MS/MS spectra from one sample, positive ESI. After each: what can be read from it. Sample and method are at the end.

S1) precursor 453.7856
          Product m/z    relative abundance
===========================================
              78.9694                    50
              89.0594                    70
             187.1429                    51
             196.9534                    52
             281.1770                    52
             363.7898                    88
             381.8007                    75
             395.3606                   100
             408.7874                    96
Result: Reads as inorganic or metal-containing ion. A better scan would help confirm this. Confidence 0.78. The spectrum may be mixed. Eluted at 321 s. CE 35.

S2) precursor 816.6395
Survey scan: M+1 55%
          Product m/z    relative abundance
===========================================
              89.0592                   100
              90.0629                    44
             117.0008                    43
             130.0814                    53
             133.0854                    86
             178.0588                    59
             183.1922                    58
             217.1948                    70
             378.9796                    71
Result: Ion formula probably C42H90NO13+. A better scan would help confirm this. Eluted at 321 s. CE 35.

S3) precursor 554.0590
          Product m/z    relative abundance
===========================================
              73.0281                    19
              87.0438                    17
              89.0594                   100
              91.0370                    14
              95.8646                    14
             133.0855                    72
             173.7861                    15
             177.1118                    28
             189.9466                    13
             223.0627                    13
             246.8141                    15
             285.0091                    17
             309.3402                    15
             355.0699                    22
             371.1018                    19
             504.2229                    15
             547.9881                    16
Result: Formula: undetermined. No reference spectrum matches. The spectrum may be mixed. Eluted at 321 s. CE 35.

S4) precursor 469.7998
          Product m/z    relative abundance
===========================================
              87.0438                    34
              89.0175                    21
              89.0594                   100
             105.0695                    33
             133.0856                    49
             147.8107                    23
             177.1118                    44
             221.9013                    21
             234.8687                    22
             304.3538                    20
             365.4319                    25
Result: Formula: undetermined. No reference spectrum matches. Eluted at 321 s. CE 35.

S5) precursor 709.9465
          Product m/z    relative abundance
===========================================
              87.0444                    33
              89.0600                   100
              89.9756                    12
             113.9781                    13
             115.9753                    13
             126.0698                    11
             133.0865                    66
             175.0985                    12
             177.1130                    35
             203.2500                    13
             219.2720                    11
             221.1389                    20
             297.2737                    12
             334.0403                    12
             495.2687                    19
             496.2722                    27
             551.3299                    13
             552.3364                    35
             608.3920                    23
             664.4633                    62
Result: Formula: undetermined. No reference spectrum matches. The spectrum may be mixed. Eluted at 321 s. CE 35.

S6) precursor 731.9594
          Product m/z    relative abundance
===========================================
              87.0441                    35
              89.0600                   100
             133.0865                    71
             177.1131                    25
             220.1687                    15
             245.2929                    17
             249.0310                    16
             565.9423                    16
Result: Formula: undetermined. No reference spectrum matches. The spectrum may be mixed. Eluted at 321 s. CE 35.

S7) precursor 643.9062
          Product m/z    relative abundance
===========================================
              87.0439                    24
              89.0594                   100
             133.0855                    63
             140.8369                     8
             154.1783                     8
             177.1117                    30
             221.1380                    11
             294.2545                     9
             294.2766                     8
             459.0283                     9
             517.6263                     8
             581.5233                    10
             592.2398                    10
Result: Formula: undetermined. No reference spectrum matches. The spectrum may be mixed. Eluted at 321 s. CE 35.

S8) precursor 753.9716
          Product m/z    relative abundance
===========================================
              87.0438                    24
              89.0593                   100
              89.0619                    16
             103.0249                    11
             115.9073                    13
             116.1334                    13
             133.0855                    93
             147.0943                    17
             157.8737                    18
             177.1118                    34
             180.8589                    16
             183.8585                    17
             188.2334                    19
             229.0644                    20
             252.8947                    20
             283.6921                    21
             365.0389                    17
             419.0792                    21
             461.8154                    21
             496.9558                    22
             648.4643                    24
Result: Formula: undetermined. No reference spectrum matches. The spectrum may be mixed. Eluted at 322 s. CE 35.

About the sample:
Instrument: Obitrap ID-X Tribrid
Method: HILIC, positive ESI, metabolomics
Run type: blank
Dataset: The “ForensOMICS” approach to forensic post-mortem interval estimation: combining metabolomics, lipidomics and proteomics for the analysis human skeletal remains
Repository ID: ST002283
